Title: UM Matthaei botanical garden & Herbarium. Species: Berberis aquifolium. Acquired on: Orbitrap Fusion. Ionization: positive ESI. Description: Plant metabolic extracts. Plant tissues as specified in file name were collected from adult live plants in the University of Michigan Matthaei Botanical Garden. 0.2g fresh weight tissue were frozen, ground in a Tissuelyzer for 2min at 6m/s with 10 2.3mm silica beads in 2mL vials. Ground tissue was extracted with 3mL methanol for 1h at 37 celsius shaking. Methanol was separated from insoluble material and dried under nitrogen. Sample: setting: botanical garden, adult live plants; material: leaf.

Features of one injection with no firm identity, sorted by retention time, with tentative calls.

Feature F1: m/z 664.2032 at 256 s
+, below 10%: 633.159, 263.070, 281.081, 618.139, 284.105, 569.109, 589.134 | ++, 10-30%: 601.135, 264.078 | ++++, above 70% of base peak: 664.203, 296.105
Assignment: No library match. Candidate ion formulas, none certain: C34H34NO13+ (score 0.50, explains 95%).

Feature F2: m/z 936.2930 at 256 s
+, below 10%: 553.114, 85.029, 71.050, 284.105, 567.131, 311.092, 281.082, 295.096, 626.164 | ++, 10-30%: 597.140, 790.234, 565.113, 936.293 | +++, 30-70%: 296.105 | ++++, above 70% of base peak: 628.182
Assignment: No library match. No formula scored well. Losses from the precursor: C6H10O4 to 790.234. Small ions: 85.029 C4H5O2+.

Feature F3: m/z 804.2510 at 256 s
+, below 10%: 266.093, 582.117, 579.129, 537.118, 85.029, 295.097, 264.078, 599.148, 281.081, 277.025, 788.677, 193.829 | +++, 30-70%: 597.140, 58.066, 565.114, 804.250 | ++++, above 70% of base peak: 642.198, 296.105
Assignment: Tentative composition C34H46NO21+. This scan alone may not settle the call.
Peaks: 85.029 = C4H5O2+; 296.105 = C18H16O4+•; 565.114 = C17H27NO20+•; 582.117 = C17H28NO21+; 597.140 = C18H31NO21+•; 642.198 = C32H34O14+•; 804.250 = C34H46NO21+ precursor

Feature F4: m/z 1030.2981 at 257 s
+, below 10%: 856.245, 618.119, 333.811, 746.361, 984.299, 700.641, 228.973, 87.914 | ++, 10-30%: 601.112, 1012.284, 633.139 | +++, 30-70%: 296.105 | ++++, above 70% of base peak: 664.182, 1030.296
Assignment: Tentative composition C51H52NO22+. This ion alone may not settle the call.
Peaks: 296.105 = C18H16O4+•; 601.112 = C35H21O10+; 618.119 = C20H28NO21+; 633.139 = C36H25O11+; 664.182 = C37H30NO11+; 856.245 = C44H42NO17+; 1012.284 = C51H50NO21+ (H2O lost); 1030.296 = C51H52NO22+ precursor

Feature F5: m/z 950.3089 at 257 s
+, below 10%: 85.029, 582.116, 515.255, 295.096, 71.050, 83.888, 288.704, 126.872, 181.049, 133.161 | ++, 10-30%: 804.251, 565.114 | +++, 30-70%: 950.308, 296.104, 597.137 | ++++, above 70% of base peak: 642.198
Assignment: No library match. No formula scored well. Losses from the precursor: C6H10O4 to 804.251. Small ions: 85.029 C4H5O2+.

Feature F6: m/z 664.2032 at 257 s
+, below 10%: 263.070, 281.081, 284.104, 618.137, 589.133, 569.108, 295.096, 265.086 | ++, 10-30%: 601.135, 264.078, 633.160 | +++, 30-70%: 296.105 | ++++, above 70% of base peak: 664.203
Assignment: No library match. Candidate ion formulas, none certain: C34H34NO13+ (score 0.46, explains 97%). Losses from the precursor: CH5N to 633.160.

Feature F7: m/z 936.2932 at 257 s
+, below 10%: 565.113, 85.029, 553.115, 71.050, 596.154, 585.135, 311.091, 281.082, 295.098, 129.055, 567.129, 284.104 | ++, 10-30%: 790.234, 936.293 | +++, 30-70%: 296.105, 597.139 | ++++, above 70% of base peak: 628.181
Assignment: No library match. No formula scored well. Losses from the precursor: C6H10O4 to 790.234. Small ions: 85.029 C4H5O2+.

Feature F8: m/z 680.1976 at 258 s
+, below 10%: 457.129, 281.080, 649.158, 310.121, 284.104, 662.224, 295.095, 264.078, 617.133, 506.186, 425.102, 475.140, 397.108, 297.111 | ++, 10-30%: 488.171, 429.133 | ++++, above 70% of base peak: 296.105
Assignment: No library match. Candidate ion formulas, none certain: C34H34NO14+ (score 0.46, explains 92%).

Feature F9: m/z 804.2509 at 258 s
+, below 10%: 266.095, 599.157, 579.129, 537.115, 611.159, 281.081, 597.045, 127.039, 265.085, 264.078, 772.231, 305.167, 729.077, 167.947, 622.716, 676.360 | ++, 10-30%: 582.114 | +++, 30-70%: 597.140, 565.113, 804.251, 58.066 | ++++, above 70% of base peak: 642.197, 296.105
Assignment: Tentative composition C34H46NO21+. This scan alone may not settle the call.
Peaks: 296.105 = C18H16O4+•; 565.113 = C17H27NO20+•; 582.114 = C17H28NO21+; 597.140 = C18H31NO21+•; 611.159 = C27H31O16+; 642.197 = C32H34O14+•; 804.251 = C34H46NO21+ precursor

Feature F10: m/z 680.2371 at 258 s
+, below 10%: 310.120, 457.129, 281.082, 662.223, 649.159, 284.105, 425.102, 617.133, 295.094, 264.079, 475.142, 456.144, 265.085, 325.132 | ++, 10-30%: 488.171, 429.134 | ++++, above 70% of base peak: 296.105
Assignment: Tentative composition C28H42NO18+. This scan alone may not settle the call.
Peaks: 281.082 = C17H13O4+; 296.105 = C18H16O4+•

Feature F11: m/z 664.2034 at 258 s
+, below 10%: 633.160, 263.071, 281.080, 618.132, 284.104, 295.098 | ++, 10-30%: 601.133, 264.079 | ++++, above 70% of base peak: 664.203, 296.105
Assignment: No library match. Candidate ion formulas, none certain: C34H34NO13+ (score 0.47, explains 83%).

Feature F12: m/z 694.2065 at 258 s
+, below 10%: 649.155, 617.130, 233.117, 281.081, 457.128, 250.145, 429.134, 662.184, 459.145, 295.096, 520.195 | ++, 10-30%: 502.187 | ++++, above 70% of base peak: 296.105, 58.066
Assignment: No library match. Candidate ion formulas, none certain: C42H32NO9+ (score 0.32, explains 87%). Small ions: 58.066 C3H8N+.

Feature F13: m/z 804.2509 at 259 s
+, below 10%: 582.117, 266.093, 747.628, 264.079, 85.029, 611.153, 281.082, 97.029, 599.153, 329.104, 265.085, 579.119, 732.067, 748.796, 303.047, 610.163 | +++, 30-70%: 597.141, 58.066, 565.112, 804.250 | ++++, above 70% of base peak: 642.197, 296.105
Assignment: Tentative composition C34H46NO21+. This scan alone may not settle the call.
Peaks: 85.029 = C4H5O2+; 296.105 = C18H16O4+•; 565.112 = C17H27NO20+•; 582.117 = C17H28NO21+; 597.141 = C18H31NO21+•; 642.197 = C32H34O14+•; 804.250 = C34H46NO21+ precursor

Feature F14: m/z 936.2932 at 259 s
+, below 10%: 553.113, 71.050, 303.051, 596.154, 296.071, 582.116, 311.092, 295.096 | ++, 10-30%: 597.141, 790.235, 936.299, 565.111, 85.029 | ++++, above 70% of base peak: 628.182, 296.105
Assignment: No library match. No formula scored well. Losses from the precursor: C6H10O4 to 790.235. Small ions: 85.029 C4H5O2+, 71.050 C4H7O+.

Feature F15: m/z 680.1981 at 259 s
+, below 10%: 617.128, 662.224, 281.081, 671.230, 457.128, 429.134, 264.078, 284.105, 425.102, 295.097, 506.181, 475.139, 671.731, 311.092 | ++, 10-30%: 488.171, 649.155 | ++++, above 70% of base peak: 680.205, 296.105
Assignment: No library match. Candidate ion formulas, none certain: C34H34NO14+ (score 0.47, explains 85%). Losses from the precursor: CH5N to 649.155.

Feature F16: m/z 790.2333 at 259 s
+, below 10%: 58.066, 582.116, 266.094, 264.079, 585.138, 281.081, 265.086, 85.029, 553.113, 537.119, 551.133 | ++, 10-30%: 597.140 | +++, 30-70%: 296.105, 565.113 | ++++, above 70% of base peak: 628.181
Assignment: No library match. No formula scored well. Losses from the precursor: C6H10O5 to 628.181. Small ions: 58.066 C3H8N+.
